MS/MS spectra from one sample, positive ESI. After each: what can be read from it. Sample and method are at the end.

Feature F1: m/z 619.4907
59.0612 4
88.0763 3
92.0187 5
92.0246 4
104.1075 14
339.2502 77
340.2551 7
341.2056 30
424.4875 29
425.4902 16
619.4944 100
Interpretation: Tentative composition C36H68NaO6+. Another ion of the same compound would help confirm this. Retention 600 s.

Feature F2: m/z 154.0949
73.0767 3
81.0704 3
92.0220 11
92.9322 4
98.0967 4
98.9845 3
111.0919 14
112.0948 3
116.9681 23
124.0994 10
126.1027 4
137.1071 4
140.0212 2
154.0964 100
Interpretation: Fragments with one fitting formula: 73.0767 C3H9N2+. Retention 602 s.

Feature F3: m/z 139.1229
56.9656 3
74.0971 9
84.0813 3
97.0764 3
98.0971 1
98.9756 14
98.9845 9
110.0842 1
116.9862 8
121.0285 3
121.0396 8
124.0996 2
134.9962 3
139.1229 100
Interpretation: Tentative composition C8H15N2+. The call may need more than this one scan. Retention 602 s.

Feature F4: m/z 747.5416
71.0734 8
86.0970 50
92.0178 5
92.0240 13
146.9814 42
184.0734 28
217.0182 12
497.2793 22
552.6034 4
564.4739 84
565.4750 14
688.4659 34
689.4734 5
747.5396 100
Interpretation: Composition C41H77N2NaO6P+; not identified further. Retention 603 s.

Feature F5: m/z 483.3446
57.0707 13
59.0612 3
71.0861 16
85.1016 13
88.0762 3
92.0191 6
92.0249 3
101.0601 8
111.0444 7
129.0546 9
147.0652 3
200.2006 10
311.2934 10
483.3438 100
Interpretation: Likely formula C29H48O4 ([M+Na]+, ion C29H48NaO4+). Class: Benzene and substituted derivatives. Another ion of the same compound would help confirm this. Confidence 0.87. Retention 603 s.
Peak formulas, by exact mass: m/z 483.3438 precursor; m/z 147.0652 C6H11O4+; m/z 129.0546 C6H9O3+; m/z 111.0444 C6H7O2+; m/z 101.0601 C5H9O2+; m/z 92.0249 C6H4O+•; m/z 85.1016 C6H13+; m/z 71.0861 C5H11+; m/z 57.0707 C4H9+

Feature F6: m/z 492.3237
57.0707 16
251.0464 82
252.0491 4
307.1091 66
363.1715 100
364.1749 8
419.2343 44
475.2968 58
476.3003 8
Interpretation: Composition C28H47NO4P+; not identified further. Retention 599 s.

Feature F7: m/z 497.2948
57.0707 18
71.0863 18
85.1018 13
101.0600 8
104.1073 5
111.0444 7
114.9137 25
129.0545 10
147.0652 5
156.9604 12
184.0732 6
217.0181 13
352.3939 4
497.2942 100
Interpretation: Fragments with one fitting formula: 129.0545 C6H9O3+, 111.0444 C6H7O2+, 104.1073 C5H14NO+, 101.0600 C5H9O2+, 85.1018 C6H13+, 71.0863 C5H11+. Commonly read as 104.1073 (choline), though other structures fit. Retention 603 s.

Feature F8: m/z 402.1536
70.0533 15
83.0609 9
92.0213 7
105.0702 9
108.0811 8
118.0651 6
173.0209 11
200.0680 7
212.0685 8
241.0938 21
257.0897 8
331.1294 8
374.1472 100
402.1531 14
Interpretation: Fragments with one fitting formula: 118.0651 C8H8N+, 108.0811 C7H10N+, 105.0702 C8H9+, 83.0609 C4H7N2+. Retention 599 s.

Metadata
Organism or sample type: Homo sapiens
Acquired on: Q-Exactive MS
Study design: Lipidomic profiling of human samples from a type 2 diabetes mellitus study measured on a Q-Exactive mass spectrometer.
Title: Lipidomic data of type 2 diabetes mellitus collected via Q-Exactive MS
